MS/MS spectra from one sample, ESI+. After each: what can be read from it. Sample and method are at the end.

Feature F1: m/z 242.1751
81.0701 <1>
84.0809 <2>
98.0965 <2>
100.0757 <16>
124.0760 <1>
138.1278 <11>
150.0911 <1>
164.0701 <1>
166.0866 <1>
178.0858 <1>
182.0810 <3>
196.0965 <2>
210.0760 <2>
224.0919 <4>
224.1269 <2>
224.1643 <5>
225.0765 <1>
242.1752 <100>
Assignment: Likely formula C13H23NO3 ([M+H]+, ion C13H24NO3+). tR 3.0 min.
Fragment ions: 81.0701 C6H9+; 84.0809 C5H10N+; 98.0965 C6H12N+; 100.0757 C5H10NO+; 124.0760 C7H10NO+; 138.1278 C9H16N+; 224.1643 C13H22NO2+; 242.1752 C13H24NO3+ precursor

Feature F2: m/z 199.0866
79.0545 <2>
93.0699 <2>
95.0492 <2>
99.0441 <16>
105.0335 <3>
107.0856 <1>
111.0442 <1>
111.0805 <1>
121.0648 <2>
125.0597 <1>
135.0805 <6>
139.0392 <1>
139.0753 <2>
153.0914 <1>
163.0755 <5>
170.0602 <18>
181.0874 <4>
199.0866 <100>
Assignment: Likely formula C12H10N2O ([M+H]+, ion C12H11N2O+). tR 3.0 min.

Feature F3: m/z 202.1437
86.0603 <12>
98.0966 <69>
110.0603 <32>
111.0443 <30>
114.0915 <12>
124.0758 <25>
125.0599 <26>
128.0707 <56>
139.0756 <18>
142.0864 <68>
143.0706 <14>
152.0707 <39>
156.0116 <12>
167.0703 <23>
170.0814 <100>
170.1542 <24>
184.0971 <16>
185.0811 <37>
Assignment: Tentative composition C10H20NO3+. tR 2.8 min.
Fragment ions: 86.0603 C4H8NO+; 98.0966 C6H12N+; 110.0603 C6H8NO+; 111.0443 C6H7O2+; 114.0915 C6H12NO+; 124.0758 C7H10NO+; 125.0599 C7H9O2+; 128.0707 C6H10NO2+; 139.0756 C8H11O2+; 142.0864 C7H12NO2+; 143.0706 C7H11O3+

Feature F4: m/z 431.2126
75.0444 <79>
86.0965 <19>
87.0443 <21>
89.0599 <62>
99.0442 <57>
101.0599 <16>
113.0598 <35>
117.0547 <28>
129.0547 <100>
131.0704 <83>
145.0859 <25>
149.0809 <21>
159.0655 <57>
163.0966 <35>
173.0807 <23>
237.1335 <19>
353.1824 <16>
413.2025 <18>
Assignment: Neutral losses: H2O to 413.2025. Small ions: 163.0966 C7H15O4+, 159.0655 C7H11O4+, 149.0809 C6H13O4+, 145.0859 C7H13O3+, 131.0704 C6H11O3+, 129.0547 C6H9O3+, 117.0547 C5H9O3+, 113.0598 C6H9O2+, 101.0599 C5H9O2+, 99.0442 C5H7O2+, 89.0599 C4H9O2+, 87.0443 C4H7O2+, 86.0965 C5H12N+, 75.0444 C3H7O2+. Formula: undetermined. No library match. tR 2.7 min.

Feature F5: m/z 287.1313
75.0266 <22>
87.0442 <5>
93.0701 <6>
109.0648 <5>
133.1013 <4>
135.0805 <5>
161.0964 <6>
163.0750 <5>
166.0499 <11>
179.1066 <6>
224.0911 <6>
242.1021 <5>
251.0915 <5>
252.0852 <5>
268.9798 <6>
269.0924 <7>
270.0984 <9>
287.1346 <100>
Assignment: Small ions: 135.0805 C9H11O+, 133.1013 C10H13+, 109.0648 C7H9O+, 93.0701 C7H9+, 87.0442 C4H7O2+. Formula: undetermined. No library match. tR 2.6 min.

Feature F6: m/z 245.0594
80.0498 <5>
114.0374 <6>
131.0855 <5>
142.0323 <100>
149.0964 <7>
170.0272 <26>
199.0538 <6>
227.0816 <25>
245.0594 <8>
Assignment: Tentative composition C9H13N2O4S+. tR 2.6 min.
Fragment ions: 80.0498 C5H6N+; 114.0374 C5H8NS+; 142.0323 C6H8NOS+; 170.0272 C7H8NO2S+; 199.0538 C8H11N2O2S+; 245.0594 C9H13N2O4S+ precursor

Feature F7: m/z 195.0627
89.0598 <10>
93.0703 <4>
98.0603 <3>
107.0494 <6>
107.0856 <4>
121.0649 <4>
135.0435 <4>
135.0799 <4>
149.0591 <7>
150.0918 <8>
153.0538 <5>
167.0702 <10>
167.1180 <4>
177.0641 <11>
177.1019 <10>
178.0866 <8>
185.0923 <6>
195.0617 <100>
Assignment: Composition C8H12NaO4+; not identified further. Another ion of the same compound would help confirm this. tR 2.4 min.

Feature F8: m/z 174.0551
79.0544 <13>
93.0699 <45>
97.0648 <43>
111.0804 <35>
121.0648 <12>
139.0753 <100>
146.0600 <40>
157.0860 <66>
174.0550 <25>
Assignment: Composition C10H8NO2+; not identified further. Some main peaks are unassigned, so the spectrum may be mixed. tR 2.8 min.

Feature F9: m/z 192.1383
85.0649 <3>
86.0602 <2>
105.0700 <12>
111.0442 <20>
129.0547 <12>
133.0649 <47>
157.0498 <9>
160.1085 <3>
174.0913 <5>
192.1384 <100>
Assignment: Tentative composition C12H18NO+. tR 1.6 min.
Fragment ions: 85.0649 C5H9O+; 86.0602 C4H8NO+; 105.0700 C8H9+; 133.0649 C9H9O+; 192.1384 C12H18NO+ precursor

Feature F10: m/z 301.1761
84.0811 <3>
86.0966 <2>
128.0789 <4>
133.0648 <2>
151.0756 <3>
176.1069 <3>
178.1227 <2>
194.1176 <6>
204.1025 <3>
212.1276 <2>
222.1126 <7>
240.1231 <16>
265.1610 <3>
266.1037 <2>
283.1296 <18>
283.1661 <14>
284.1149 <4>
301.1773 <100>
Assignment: Tentative composition C14H25N2O5+. The call may need more than this one scan. tR 1.9 min.
Fragment ions: 84.0811 C5H10N+; 86.0966 C5H12N+; 133.0648 C9H9O+; 151.0756 C9H11O2+; 176.1069 C11H14NO+; 178.1227 C11H16NO+; 194.1176 C11H16NO2+; 204.1025 C12H14NO2+; 212.1276 C11H18NO3+; 222.1126 C12H16NO3+; 240.1231 C12H18NO4+; 283.1661 C14H23N2O4+; 301.1773 C14H25N2O5+ precursor

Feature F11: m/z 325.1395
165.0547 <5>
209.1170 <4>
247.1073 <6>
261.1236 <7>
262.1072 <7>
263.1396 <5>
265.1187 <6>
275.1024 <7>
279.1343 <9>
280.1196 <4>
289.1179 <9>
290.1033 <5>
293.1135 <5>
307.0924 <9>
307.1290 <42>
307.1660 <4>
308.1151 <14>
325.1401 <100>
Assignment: Likely formula C15H20N2O6 ([M+H]+, ion C15H21N2O6+). tR 2.3 min.
Fragment ions: 165.0547 C9H9O3+; 209.1170 C12H17O3+; 247.1073 C13H15N2O3+; 261.1236 C14H17N2O3+; 262.1072 C14H16NO4+; 263.1396 C14H19N2O3+; 265.1187 C13H17N2O4+; 275.1024 C14H15N2O4+; 279.1343 C14H19N2O4+; 289.1179 C15H17N2O4+; 290.1033 C15H16NO5+; 293.1135 C14H17N2O5+; 307.1290 C15H19N2O5+; 325.1401 C15H21N2O6+ precursor

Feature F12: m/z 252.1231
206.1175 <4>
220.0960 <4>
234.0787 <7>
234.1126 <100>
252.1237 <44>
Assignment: Likely formula C13H17NO4 ([M+H]+, ion C13H18NO4+). tR 2.3 min.
Fragment ions: 206.1175 C12H16NO2+; 234.1126 C13H16NO3+; 252.1237 C13H18NO4+ precursor

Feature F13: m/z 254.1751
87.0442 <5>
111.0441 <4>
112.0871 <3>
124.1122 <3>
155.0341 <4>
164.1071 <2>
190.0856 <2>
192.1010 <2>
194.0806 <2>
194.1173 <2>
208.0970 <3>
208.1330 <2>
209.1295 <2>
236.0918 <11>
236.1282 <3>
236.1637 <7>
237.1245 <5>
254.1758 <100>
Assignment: Tentative composition C14H24NO3+. tR 2.2 min.

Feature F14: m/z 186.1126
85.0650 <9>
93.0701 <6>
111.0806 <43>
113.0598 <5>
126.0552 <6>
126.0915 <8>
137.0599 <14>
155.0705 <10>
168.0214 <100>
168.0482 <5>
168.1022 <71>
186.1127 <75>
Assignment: Composition C9H16NO3+; not identified further. tR 2.4 min.
Fragment ions: 85.0650 C5H9O+; 93.0701 C7H9+; 111.0806 C7H11O+; 113.0598 C6H9O2+; 126.0552 C6H8NO2+; 126.0915 C7H12NO+; 137.0599 C8H9O2+; 155.0705 C8H11O3+; 168.1022 C9H14NO2+; 186.1127 C9H16NO3+ precursor

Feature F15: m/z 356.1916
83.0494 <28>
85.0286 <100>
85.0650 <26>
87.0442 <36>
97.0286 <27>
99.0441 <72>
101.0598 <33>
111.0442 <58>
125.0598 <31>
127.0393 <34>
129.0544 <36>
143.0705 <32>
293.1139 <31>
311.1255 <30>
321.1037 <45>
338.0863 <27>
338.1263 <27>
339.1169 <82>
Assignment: Likely formula C14H26O9 ([M+NH4]+, ion C14H30NO9+). tR 1.5 min.
Fragment ions: 83.0494 C5H7O+; 85.0286 C4H5O2+; 85.0650 C5H9O+; 87.0442 C4H7O2+; 97.0286 C5H5O2+; 99.0441 C5H7O2+; 101.0598 C5H9O2+; 111.0442 C6H7O2+; 125.0598 C7H9O2+; 127.0393 C6H7O3+; 129.0544 C6H9O3+; 143.0705 C7H11O3+

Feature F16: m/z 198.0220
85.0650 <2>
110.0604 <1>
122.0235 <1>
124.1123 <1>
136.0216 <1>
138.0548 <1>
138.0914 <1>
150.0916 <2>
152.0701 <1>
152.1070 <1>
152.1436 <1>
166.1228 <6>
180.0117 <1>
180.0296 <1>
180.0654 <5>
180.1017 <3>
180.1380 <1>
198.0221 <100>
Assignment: Neutral losses: H2O to 180.0117. Small ions: 138.0548 C7H8NO2+, 122.0235 C6H4NO2+, 110.0604 C6H8NO+. Formula: undetermined. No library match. tR 2.3 min.

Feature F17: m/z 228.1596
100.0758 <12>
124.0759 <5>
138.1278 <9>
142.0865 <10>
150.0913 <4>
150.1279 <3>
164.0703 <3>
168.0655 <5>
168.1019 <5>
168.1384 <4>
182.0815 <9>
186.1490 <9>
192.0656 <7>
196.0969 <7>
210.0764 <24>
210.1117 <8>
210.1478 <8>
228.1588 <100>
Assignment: Tentative composition C12H22NO3+. Another ion of the same compound would help confirm this. tR 2.5 min.

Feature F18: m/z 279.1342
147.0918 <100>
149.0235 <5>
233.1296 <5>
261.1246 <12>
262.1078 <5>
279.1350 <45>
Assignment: [M+H]+ of C14H18N2O4, probably alpha-ribazole, Cc1cc2ncn(C3OC(CO)C(O)C3O)c2cc1C. tR 3.1 min.
Ranked candidates for C14H18N2O4 [M+H]+: 0.80 alpha-ribazole, Cc1cc2ncn(C3OC(CO)C(O)C3O)c2cc1C; 0.20 not listed
Fragment ions: 147.0918 C9H11N2+ (piece *n1cnc2cc(C)c(C)cc21); 149.0235 C8H5O3+; 233.1296 C13H17N2O2+; 261.1246 C14H17N2O3+; 262.1078 C14H16NO4+; 279.1350 C14H19N2O4+ precursor

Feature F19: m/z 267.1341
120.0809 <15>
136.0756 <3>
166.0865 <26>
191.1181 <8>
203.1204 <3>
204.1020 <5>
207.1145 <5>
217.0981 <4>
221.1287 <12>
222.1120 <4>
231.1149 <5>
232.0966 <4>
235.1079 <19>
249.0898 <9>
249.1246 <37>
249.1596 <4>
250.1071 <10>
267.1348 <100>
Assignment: Likely formula C13H18N2O4 ([M+H]+, ion C13H19N2O4+). tR 2.5 min.
Fragment ions: 120.0809 C8H10N+; 136.0756 C8H10NO+; 166.0865 C9H12NO2+; 191.1181 C11H15N2O+; 204.1020 C12H14NO2+; 217.0981 C12H13N2O2+; 221.1287 C12H17N2O2+; 222.1120 C12H16NO3+; 232.0966 C13H14NO3+; 235.1079 C12H15N2O3+; 249.1246 C13H17N2O3+; 250.1071 C13H16NO4+; 267.1348 C13H19N2O4+ precursor

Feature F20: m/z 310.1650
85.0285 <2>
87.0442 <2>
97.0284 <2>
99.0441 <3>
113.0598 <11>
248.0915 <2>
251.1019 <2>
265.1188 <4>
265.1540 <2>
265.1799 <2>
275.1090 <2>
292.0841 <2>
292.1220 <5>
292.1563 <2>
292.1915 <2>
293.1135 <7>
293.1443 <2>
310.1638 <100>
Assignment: Tentative composition C16H24NO5+. tR 1.6 min.
Fragment ions: 85.0285 C4H5O2+; 87.0442 C4H7O2+; 97.0284 C5H5O2+; 99.0441 C5H7O2+; 113.0598 C6H9O2+; 248.0915 C13H14NO4+; 310.1638 C16H24NO5+ precursor

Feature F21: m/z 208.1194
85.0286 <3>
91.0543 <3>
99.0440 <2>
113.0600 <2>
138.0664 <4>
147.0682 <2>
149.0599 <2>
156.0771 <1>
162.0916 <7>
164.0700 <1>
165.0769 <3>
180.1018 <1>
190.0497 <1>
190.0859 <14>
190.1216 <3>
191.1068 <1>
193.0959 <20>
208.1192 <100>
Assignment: Tentative composition C9H14N5O+. tR 1.6 min.
Ranked candidates for C9H13N5O [M+H]+: 0.07 2-(dimethylamino)-3,7-dimethylpurin-6-one, CN(C)c1nc(=O)c2c(ncn2C)n1C; 0.05 2-(dimethylamino)-1,9-dimethylpurin-6-one, CN(C)c1nc2c(ncn2C)c(=O)n1C; 0.88 not listed
Fragment ions: 138.0664 C6H8N3O+; 165.0769 C7H9N4O+; 190.0859 C9H10N4O+•; 193.0959 C8H11N5O+•; 208.1192 C9H14N5O+ precursor

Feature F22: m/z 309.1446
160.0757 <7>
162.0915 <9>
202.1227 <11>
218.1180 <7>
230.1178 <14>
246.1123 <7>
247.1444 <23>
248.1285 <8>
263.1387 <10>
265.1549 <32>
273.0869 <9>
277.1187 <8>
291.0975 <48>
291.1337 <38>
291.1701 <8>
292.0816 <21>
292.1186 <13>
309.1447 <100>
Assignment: Composition C15H21N2O5+; not identified further. A better scan would help confirm this. tR 3.1 min.
Fragment ions: 160.0757 C10H10NO+; 162.0915 C10H12NO+; 202.1227 C13H16NO+; 218.1180 C13H16NO2+; 230.1178 C14H16NO2+; 246.1123 C14H16NO3+; 247.1444 C14H19N2O2+; 248.1285 C14H18NO3+; 263.1387 C14H19N2O3+; 265.1549 C14H21N2O3+; 277.1187 C14H17N2O4+; 291.1337 C15H19N2O4+; 292.1186 C15H18NO5+; 309.1447 C15H21N2O5+ precursor

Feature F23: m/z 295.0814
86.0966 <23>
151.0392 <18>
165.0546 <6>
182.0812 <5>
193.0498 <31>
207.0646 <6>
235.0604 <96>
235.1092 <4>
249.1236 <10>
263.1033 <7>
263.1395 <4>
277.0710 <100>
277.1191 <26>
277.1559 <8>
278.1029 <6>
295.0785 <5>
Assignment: Neutral losses: H2O to 277.0710, C2H4O2 to 235.0604. Small ions: 86.0966 C5H12N+. Formula: undetermined. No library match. tR 2.7 min.

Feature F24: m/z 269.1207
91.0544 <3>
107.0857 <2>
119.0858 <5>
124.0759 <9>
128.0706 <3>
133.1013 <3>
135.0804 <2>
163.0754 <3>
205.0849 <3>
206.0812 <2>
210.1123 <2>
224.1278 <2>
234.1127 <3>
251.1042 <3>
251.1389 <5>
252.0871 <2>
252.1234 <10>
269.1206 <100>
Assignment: Small ions: 135.0804 C9H11O+, 133.1013 C10H13+, 128.0706 C6H10NO2+, 119.0858 C9H11+, 107.0857 C8H11+, 91.0544 C7H7+. Formula: undetermined. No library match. tR 2.9 min.

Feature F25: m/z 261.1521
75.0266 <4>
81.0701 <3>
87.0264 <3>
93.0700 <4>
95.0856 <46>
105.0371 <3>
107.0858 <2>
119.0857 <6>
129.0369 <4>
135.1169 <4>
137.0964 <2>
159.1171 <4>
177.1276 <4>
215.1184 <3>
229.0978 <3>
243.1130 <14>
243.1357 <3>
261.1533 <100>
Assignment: Small ions: 95.0856 C7H11+, 81.0701 C6H9+. Formula: undetermined. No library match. tR 2.2 min.

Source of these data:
Source given for the study: Ocean Environmental Samples
Mass spectrometer: Q Exactive
Method: Q Exactive LC-MS
Project: 220420 PlumesBlooms EnvMetabOrbi
MassIVE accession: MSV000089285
